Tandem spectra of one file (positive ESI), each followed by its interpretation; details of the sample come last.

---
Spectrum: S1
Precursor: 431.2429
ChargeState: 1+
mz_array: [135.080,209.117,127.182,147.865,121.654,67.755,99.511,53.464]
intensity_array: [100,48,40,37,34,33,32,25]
Best ion formula, uncertain: C25H35O6+. Much of the strong signal is not assigned to this ion. Retention 270 s.

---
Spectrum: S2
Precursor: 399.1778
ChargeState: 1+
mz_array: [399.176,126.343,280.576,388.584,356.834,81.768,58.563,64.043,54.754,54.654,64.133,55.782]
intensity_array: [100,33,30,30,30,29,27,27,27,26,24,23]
Best ion formula, uncertain: C21H28NaO6+. A better scan would help confirm this. Much of the strong signal is not assigned to this ion. Retention 274 s.

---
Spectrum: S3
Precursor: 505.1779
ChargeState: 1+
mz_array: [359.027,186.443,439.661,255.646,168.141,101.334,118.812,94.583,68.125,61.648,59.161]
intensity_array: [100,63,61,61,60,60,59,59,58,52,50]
Reads as siloxane background ion. A better scan would help confirm this. (p = 0.93). Retention 270 s.

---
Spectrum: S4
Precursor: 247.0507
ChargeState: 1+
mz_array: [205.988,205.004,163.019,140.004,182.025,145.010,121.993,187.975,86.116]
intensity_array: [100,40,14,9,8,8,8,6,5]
Reads as metal adduct ion. (p = 0.59). Retention 271 s.

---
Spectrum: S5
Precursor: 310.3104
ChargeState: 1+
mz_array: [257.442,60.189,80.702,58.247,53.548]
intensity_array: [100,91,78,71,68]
Composition C20H40NO+; not identified further. A better scan would help confirm this. Much of the strong signal is not assigned to this ion. Retention 273 s.

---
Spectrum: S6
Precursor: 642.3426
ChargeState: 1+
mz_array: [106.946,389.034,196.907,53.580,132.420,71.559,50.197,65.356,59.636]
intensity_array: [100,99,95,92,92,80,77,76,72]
Best ion formula, uncertain: C39H48NO7+. A better scan would help confirm this. Much of the strong signal is not assigned to this ion. Retention 273 s.

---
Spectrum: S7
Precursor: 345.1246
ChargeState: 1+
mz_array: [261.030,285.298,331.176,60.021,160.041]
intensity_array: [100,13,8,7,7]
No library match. Candidate ion formulas, none certain: C18H18FN2O4+, score 0.24. Retention 268 s.

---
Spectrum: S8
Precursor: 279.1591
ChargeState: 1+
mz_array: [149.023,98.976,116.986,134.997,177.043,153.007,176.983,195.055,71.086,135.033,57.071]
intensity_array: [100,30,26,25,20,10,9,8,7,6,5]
Tentatively MEHP, CCCCC(CC)COC(=O)c1ccccc1C(=O)O (C16H22O4, [M+H]+). Much of the strong signal is not assigned to this ion. Retention 271 s.

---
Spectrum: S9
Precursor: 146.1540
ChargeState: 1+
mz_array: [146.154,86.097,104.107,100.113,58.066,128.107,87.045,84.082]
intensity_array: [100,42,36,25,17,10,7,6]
C8H20NO+; most likely C8H19NO as [M+H]+. No structure assigned. (p = 0.89). Retention 269 s.
Annotated peaks: 58.066 C3H8N+; 84.082 C5H10N+; 86.097 C5H12N+; 100.113 C6H14N+; 104.107 C5H14NO+; 146.154 C8H20NO+ precursor

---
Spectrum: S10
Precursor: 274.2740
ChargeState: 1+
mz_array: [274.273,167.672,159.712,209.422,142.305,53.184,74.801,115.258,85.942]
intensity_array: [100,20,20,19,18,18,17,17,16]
Best ion formula, uncertain: C16H36NO2+. A better scan would help confirm this. Much of the strong signal is not assigned to this ion. Retention 272 s.

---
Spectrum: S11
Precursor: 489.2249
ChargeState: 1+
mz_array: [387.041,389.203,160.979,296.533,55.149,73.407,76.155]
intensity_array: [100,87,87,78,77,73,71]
Composition C28H34NaO6+; not identified further. This ion alone may not settle the call. Much of the strong signal is not assigned to this ion. Retention 271 s.

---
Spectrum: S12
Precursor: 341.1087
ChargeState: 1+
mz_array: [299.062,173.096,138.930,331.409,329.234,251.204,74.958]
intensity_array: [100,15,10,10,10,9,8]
Reads as siloxane background ion. A better scan would help confirm this. (p = 0.93). Retention 270 s.

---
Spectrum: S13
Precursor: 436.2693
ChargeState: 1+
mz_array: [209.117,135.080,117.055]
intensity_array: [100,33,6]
[M+NH4]+ of C24H34O6, probably CC(C)OCC(O)COc1ccc(C(C)(C)c2ccc(OCC(O)CO)cc2)cc1. (p = 0.78). Retention 269 s.
Annotated peaks: 117.055 C5H9O3+; 135.080 C9H11O+; 209.117 C12H17O3+
Possible structures for C24H34O6 [M+NH4]+ (probability): CC(C)OCC(O)COc1ccc(C(C)(C)c2ccc(OCC(O)CO)cc2)cc1: 0.78; not listed: 0.22

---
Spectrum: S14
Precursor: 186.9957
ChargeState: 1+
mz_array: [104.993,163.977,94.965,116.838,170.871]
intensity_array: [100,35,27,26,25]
Reads as inorganic or metal-containing ion. (p = 0.65). Retention 274 s.

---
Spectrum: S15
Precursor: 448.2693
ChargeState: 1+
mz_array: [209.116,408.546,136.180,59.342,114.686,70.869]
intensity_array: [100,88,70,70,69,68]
Composition C25H38NO6+; not identified further. A better scan would help confirm this. Much of the strong signal is not assigned to this ion. Retention 267 s.

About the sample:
Sample origin: Homo sapiens
Mass spectrometer: Thermo Scientific Q Exactive Orbitrap
Method: lipidomics positive mode
Clinical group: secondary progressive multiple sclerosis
Material: cerebrospinal fluid
Time: run-in start (before transplantation)
Treatment: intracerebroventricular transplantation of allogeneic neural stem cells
Sample: time group: START
Project: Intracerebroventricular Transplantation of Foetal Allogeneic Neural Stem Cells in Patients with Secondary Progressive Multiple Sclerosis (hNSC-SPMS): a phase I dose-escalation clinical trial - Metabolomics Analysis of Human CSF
